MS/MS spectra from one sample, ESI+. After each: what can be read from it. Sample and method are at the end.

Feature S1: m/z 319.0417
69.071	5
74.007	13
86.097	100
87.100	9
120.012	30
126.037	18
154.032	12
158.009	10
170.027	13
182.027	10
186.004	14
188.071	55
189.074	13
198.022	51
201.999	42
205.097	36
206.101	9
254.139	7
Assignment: Likely formula C11H14N2O5S2 ([M+H]+, ion C11H15N2O5S2+). Retention time: 9.6 min.
Annotated peaks: 205.097: C11H13N2O2+ | 201.999: C7H8NO2S2+ | 198.022: C8H8NO3S+ | 186.004: C7H8NOS2+ | 182.027: C8H8NO2S+ | 170.027: C7H8NO2S+ | 154.032: C7H8NOS+ | 126.037: C6H8NS+ | 120.012: C3H6NO2S+ | 86.097: C5H12N+ | 74.007: C2H4NS+ | 69.071: C5H9+

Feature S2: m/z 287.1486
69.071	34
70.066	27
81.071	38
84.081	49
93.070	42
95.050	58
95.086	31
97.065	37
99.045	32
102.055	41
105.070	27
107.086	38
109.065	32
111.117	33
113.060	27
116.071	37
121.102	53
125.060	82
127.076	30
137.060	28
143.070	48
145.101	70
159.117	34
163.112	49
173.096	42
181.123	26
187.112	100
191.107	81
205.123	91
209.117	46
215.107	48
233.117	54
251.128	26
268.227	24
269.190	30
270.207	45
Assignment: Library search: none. No confident formula. Losses from the precursor: 2 H2O to 251.128, 3 H2O to 233.117, C6H8O6 to 111.117, C6H12O6 to 107.086. Small ions: 159.117 C12H15+, 121.102 C9H13+, 116.071 C5H10NO2+, 111.117 C8H15+, 107.086 C8H11+, 105.070 C8H9+, 102.055 C4H8NO2+, 97.065 C6H9O+, 95.086 C7H11+, 95.050 C6H7O+, 93.070 C7H9+, 84.081 C5H10N+, 81.071 C6H9+, 70.066 C4H8N+, 69.071 C5H9+. Retention time: 9.6 min.

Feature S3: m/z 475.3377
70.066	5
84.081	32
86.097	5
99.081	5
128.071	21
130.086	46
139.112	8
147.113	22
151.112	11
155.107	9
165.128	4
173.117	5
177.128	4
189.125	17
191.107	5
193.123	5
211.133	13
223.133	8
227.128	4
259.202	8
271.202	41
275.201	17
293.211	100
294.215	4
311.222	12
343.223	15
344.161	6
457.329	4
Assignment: Best ion formula, uncertain: C24H47N2O7+. Retention time: 9.6 min.
Annotated peaks: 457.329: C24H45N2O6+ loss of H2O | 343.223: C17H31N2O5+ | 311.222: C18H31O4+ | 271.202: C14H27N2O3+ | 259.202: C13H27N2O3+ | 227.128: C12H19O4+ | 223.133: C13H19O3+ | 211.133: C12H19O3+ | 193.123: C12H17O2+ | 191.107: C12H15O2+ | 189.125: C8H17N2O3+ | 177.128: C12H17O+ | 173.117: C9H17O3+ | 165.128: C11H17O+ | 155.107: C9H15O2+ | 151.112: C10H15O+ | 147.113: C6H15N2O2+ | 139.112: C9H15O+ | 130.086: C6H12NO2+ | 128.071: C6H10NO2+ | 99.081: C6H11O+ | 86.097: C5H12N+ | 84.081: C5H10N+ | 70.066: C4H8N+

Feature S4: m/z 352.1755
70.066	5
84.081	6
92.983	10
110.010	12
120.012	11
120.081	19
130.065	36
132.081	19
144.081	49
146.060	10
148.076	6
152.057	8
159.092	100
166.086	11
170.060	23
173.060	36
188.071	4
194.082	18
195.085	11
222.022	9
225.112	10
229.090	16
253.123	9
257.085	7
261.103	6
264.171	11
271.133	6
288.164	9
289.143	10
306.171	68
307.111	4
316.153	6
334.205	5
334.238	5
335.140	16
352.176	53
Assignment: Likely formula C18H25NO6 ([M+H]+, ion C18H26NO6+). A better scan would help confirm this. Retention time: 9.6 min.
Annotated peaks: 352.176: precursor | 306.171: C17H24NO4+ loss of CH2O2 | 289.143: C17H21O4+ loss of CH5NO2 | 271.133: C17H19O3+ loss of CH7NO3 | 253.123: C17H17O2+ loss of CH9NO4 | 225.112: C12H17O4+ | 194.082: C10H12NO3+ | 188.071: C11H10NO2+ | 173.060: C11H9O2+ | 170.060: C11H8NO+ | 166.086: C9H12NO2+ | 152.057: C4H10NO5+ | 148.076: C9H10NO+ | 146.060: C9H8NO+ | 144.081: C10H10N+ | 132.081: C9H10N+ | 130.065: C9H8N+ | 120.081: C8H10N+ | 110.010: CH4NO5+ | 84.081: C5H10N+ | 70.066: C4H8N+

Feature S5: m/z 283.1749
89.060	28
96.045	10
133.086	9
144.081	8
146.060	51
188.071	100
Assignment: The ion is C12H27O7+. A better scan would help confirm this. Some main peaks are unassigned, so the spectrum may be mixed. Retention time: 9.6 min.

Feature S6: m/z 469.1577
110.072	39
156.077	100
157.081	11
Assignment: Likely formula C20H28N4O5S2 ([M+H]+, ion C20H29N4O5S2+). A better scan would help confirm this. Retention time: 9.6 min.
Annotated peaks: 156.077: C6H10N3O2+ | 110.072: C5H8N3+

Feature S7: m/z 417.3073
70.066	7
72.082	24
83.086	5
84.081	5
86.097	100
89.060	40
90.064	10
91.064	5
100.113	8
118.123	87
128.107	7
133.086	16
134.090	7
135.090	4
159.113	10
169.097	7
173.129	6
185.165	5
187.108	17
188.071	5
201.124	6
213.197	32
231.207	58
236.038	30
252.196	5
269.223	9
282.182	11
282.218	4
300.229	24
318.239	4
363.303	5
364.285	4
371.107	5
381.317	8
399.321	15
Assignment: Likely formula C20H40N4O5 ([M+H]+, ion C20H41N4O5+). Class: Polypeptides. Retention time: 9.6 min.
Annotated peaks: 318.239: C15H32N3O4+ loss of C5H9NO | 300.229: C15H30N3O3+ | 282.218: C15H28N3O2+ | 269.223: C15H29N2O2+ | 252.196: C15H26NO2+ | 231.207: C12H27N2O2+ | 213.197: C12H25N2O+ | 201.124: C9H17N2O3+ | 188.071: C11H10NO2+ | 187.108: C8H15N2O3+ | 185.165: C10H21N2O+ | 173.129: C8H17N2O2+ | 169.097: C8H13N2O2+ | 159.113: C7H15N2O2+ | 128.107: C7H14NO+ | 118.123: C6H16NO+ | 100.113: C6H14N+ | 86.097: C5H12N+ | 84.081: C5H10N+ | 83.086: C6H11+ | 72.082: C4H10N+ | 70.066: C4H8N+

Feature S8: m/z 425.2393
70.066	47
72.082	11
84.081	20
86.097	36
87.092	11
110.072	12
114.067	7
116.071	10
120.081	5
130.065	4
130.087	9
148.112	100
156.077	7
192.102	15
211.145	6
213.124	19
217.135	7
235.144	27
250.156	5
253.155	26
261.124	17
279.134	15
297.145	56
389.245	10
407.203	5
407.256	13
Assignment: Likely formula C20H32N4O6 ([M+H]+, ion C20H33N4O6+). A better scan would help confirm this. Retention time: 9.6 min.
Annotated peaks: 297.145: C14H21N2O5+ | 279.134: C14H19N2O4+ | 261.124: C14H17N2O3+ | 253.155: C13H21N2O3+ | 250.156: C13H20N3O2+ | 235.144: C13H19N2O2+ | 217.135: C13H17N2O+ | 213.124: C10H17N2O3+ | 211.145: C11H19N2O2+ | 192.102: C11H14NO2+ | 156.077: C6H10N3O2+ | 148.112: C10H14N+ | 130.087: C6H12NO2+ | 130.065: C9H8N+ | 120.081: C8H10N+ | 116.071: C5H10NO2+ | 114.067: C4H8N3O+ | 110.072: C5H8N3+ | 87.092: C4H11N2+ | 86.097: C5H12N+ | 84.081: C5H10N+ | 72.082: C4H10N+ | 70.066: C4H8N+

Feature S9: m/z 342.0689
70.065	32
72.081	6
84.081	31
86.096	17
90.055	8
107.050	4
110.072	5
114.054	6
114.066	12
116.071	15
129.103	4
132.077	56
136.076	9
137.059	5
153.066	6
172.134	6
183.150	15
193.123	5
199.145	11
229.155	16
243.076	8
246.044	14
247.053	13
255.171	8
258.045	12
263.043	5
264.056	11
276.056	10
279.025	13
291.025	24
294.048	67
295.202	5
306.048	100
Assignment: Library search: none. No confident formula. Losses from the precursor: 2 H2O to 306.048. Small ions: 116.071 C5H10NO2+, 90.055 C3H8NO2+, 86.096 C5H12N+, 84.081 C5H10N+, 72.081 C4H10N+, 70.065 C4H8N+. Retention time: 9.6 min.

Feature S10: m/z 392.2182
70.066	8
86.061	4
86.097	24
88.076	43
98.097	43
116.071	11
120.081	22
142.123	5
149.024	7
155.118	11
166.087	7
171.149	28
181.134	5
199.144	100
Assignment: Best ion formula, uncertain: C20H30N3O5+. Retention time: 9.6 min.
Annotated peaks: 199.144: C10H19N2O2+ | 181.134: C10H17N2O+ | 171.149: C9H19N2O+ | 166.087: C9H12NO2+ | 155.118: C8H15N2O+ | 149.024: C8H5O3+ | 142.123: C8H16NO+ | 120.081: C8H10N+ | 116.071: C5H10NO2+ | 98.097: C6H12N+ | 88.076: C4H10NO+ | 86.097: C5H12N+ | 86.061: C4H8NO+ | 70.066: C4H8N+

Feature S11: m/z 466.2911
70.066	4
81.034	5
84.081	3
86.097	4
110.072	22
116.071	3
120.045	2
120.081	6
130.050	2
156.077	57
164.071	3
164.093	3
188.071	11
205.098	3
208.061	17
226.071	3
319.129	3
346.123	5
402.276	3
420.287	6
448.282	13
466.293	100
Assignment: Best ion formula, uncertain: C24H40N3O6+. Retention time: 9.6 min.
Annotated peaks: 466.293: precursor | 448.282: C24H38N3O5+ loss of H2O | 420.287: C23H38N3O4+ loss of CH2O2 | 402.276: C23H36N3O3+ loss of CH2O2 + H2O | 226.071: C10H12NO5+ | 208.061: C10H10NO4+ | 205.098: C11H13N2O2+ | 188.071: C11H10NO2+ | 164.093: C6H14NO4+ | 164.071: C9H10NO2+ | 156.077: C6H10N3O2+ | 130.050: C5H8NO3+ | 120.081: C8H10N+ | 120.045: C7H6NO+ | 116.071: C5H10NO2+ | 110.072: C5H8N3+ | 86.097: C5H12N+ | 84.081: C5H10N+ | 81.034: C5H5O+ | 70.066: C4H8N+

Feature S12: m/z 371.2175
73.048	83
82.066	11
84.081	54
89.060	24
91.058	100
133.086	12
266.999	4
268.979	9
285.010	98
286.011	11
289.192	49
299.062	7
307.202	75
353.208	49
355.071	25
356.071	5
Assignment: Likely calcium adduct ion: CaC18H37NO2S+. Retention time: 9.6 min.

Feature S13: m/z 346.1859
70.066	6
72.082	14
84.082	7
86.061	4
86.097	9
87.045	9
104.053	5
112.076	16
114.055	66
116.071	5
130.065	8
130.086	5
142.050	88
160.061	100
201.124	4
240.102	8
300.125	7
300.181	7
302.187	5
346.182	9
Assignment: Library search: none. No confident formula. Small ions: 142.050 C6H8NO3+, 130.065 C9H8N+, 116.071 C5H10NO2+, 114.055 C5H8NO2+, 87.045 C4H7O2+, 86.097 C5H12N+, 84.082 C5H10N+, 72.082 C4H10N+, 70.066 C4H8N+. Retention time: 9.6 min.

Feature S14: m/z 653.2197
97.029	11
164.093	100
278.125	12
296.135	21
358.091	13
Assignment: [M+H]+ of C24H33N10O10P; a weak lead is CN(C)c1ncnc2c1ncn2C1OC(COP(=O)(O)OCC2OC(n3cnc4c(N(C)C)ncnc43)C(O)C2O)C(O)C1O or something close to it. Class: Purine nucleotides. Retention time: 9.6 min.
Annotated peaks: 97.029: C5H5O2+
Chance of each structure for C24H33N10O10P [M+H]+: CN(C)c1ncnc2c1ncn2C1OC(COP(=O)(O)OCC2OC(n3cnc4c(N(C)C)ncnc43)C(O)C2O)C(O)C1O (0.35) | CN(C)c1ncnc2c1ncn2C1OC(COP(=O)(O)OC2C(CO)OC(n3cnc4c(N(C)C)ncnc43)C2O)C(O)C1O (in silico) (0.05) | CN(C)c1ncnc2c1ncn2C1OC(COP(=O)(O)OC2C(O)C(CO)OC2n2cnc3c(N(C)C)ncnc32)C(O)C1O (in silico) (0.05) | other (0.55)

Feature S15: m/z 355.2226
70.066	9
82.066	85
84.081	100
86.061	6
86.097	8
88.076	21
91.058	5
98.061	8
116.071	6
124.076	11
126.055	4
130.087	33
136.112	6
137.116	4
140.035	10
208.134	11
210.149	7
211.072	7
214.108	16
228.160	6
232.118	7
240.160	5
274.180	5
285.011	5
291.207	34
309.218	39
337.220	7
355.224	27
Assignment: The ion is C18H31N2O5+. A better scan would help confirm this. Retention time: 9.6 min.
Annotated peaks: 355.224: precursor | 309.218: C17H29N2O3+ loss of CH2O2 | 291.207: C17H27N2O2+ loss of CH2O2 + H2O | 274.180: C17H24NO2+ loss of CH7NO3 | 240.160: C13H22NO3+ | 232.118: C10H18NO5+ | 228.160: C12H22NO3+ | 214.108: C10H16NO4+ | 211.072: C9H11N2O4+ | 210.149: C12H20NO2+ | 208.134: C12H18NO2+ | 140.035: C6H6NO3+ | 136.112: C9H14N+ | 130.087: C6H12NO2+ | 126.055: C6H8NO2+ | 124.076: C7H10NO+ | 116.071: C5H10NO2+ | 98.061: C5H8NO+ | 88.076: C4H10NO+ | 86.097: C5H12N+ | 86.061: C4H8NO+ | 84.081: C5H10N+ | 82.066: C5H8N+ | 70.066: C4H8N+

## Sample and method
Source: Mus musculus
Mass spectrometer: Q-Exactive
Study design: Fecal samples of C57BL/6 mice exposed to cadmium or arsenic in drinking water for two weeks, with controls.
This injection: method: nanoLC Q-Exactive positive DDA; medium: drinking water; strain: C57BL/6; time: 2 weeks exposure; material: feces
Title: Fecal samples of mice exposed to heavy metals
